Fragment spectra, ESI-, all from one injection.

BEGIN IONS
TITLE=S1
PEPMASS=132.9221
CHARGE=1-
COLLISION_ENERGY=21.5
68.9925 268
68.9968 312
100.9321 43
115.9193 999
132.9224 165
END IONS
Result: Likely inorganic or metal-containing ion. A better scan would help confirm this. Retention 787 s.

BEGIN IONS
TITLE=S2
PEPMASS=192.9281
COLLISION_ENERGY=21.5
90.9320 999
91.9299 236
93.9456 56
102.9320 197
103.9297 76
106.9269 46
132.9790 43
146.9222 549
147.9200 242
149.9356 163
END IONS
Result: Likely inorganic or metal-containing ion. Retention 789 s.

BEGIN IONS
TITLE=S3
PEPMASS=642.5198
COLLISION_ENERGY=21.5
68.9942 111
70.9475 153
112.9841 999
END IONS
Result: Likely inorganic or metal-containing ion. A better scan would help confirm this. Retention 787 s.

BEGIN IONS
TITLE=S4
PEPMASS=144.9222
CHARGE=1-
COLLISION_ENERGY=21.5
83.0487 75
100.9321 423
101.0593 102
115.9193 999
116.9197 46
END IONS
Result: Likely inorganic or metal-containing ion. Retention 810 s.

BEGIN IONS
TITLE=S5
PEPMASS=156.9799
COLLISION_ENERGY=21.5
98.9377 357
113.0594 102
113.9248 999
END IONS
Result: Likely inorganic or metal-containing ion. Retention 814 s.

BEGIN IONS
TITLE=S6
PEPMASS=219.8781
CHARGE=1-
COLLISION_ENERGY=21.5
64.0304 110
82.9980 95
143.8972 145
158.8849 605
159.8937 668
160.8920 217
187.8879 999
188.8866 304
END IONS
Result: Likely inorganic or metal-containing ion. Retention 800 s.

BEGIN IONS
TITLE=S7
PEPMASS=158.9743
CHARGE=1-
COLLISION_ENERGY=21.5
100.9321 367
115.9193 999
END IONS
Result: Likely inorganic or metal-containing ion. Retention 797 s.

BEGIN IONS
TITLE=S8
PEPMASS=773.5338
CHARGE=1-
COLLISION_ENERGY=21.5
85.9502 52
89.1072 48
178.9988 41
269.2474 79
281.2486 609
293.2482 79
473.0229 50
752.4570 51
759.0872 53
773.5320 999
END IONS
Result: Ion C42H78O10P-, likely [M-H]- of C42H79O10P; structure open. Likely class: Glycerophospholipids. Retention 814 s.
Annotated peaks: 773.5320 precursor | 293.2482 C19H33O2- | 281.2486 C18H33O2- | 269.2474 C17H33O2-

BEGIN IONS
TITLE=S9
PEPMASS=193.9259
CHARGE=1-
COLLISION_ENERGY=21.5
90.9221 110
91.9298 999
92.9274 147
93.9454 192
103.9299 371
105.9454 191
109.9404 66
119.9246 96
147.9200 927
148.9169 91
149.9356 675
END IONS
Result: Likely inorganic or metal-containing ion. Retention 809 s.

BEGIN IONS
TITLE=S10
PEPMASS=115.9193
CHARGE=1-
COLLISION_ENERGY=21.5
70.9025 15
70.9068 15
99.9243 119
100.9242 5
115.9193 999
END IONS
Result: Likely inorganic or metal-containing ion. A better scan would help confirm this. Retention 814 s.

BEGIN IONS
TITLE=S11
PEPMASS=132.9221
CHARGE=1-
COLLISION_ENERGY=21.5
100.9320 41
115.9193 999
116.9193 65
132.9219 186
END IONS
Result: Likely inorganic or metal-containing ion. A better scan would help confirm this. Retention 808 s.

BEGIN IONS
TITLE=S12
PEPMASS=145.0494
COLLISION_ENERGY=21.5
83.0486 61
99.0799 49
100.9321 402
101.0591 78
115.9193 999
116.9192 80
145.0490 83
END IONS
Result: Likely inorganic or metal-containing ion. The spectrum may be mixed. Retention 808 s.

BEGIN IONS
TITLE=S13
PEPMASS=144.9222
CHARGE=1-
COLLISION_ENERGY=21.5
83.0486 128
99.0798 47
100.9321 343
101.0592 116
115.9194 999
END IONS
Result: Likely inorganic or metal-containing ion. Retention 789 s.

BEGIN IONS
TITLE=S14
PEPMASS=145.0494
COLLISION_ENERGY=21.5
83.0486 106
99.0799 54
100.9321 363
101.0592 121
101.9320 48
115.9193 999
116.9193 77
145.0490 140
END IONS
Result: Likely inorganic or metal-containing ion. The spectrum may be mixed. Retention 787 s.

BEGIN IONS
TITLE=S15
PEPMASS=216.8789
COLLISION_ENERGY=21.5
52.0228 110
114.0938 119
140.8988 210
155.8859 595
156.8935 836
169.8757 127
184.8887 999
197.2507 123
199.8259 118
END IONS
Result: Likely inorganic or metal-containing ion. Retention 814 s.

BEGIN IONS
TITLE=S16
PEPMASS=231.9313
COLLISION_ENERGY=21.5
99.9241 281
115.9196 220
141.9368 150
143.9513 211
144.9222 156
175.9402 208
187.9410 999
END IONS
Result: Likely inorganic or metal-containing ion. Retention 806 s.

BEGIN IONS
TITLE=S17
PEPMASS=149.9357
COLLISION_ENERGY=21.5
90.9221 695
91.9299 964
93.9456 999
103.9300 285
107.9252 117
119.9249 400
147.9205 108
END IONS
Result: Likely inorganic or metal-containing ion. Retention 794 s.

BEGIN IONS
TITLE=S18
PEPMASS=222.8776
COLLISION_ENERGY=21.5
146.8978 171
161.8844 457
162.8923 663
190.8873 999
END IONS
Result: Likely inorganic or metal-containing ion. Retention 799 s.

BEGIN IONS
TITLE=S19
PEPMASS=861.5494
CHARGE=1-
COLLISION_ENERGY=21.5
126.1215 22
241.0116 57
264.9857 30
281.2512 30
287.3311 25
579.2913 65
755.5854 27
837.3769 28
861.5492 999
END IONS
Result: Ion formula probably C45H82O13P-. Retention 798 s.

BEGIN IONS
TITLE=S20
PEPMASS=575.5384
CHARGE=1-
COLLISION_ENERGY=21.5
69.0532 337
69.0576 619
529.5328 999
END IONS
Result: Likely inorganic or metal-containing ion. A better scan would help confirm this. Retention 802 s.

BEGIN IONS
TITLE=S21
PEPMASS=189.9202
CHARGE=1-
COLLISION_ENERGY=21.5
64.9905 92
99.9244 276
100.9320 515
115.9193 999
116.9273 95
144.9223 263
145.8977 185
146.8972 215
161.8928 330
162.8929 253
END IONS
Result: Likely inorganic or metal-containing ion. Retention 807 s.

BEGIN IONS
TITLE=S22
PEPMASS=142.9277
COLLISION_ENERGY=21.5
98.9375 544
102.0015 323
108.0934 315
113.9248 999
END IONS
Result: Likely inorganic or metal-containing ion. The spectrum may be mixed. Retention 797 s.

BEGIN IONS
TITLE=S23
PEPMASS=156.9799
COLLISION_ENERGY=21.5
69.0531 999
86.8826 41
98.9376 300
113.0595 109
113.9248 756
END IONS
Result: Likely inorganic or metal-containing ion. A better scan would help confirm this. Retention 793 s.

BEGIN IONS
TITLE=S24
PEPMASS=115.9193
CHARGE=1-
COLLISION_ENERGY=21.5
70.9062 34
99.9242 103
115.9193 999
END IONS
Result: Likely inorganic or metal-containing ion. A better scan would help confirm this. Retention 793 s.

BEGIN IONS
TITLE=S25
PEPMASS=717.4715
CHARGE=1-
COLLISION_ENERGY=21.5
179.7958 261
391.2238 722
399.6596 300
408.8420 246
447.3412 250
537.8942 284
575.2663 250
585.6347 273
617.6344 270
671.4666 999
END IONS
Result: Composition C38H70O10P-; not identified further. Retention 788 s.

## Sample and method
Source: Solanum lycopersicum
Mass spectrometer: Thermo Q Exactive Plus Orbitrap
Sample: strain: Moneymaker; treatment: hypoxia (48 h waterlogging); extract: isopropanol/chloroform/methanol lipid extraction; method: C30 reversed phase, negative mode; material: roots; chromatography: Reversed phase; Thermo Accucore C30 (150 x 2.1mm,2.6um)
Dataset: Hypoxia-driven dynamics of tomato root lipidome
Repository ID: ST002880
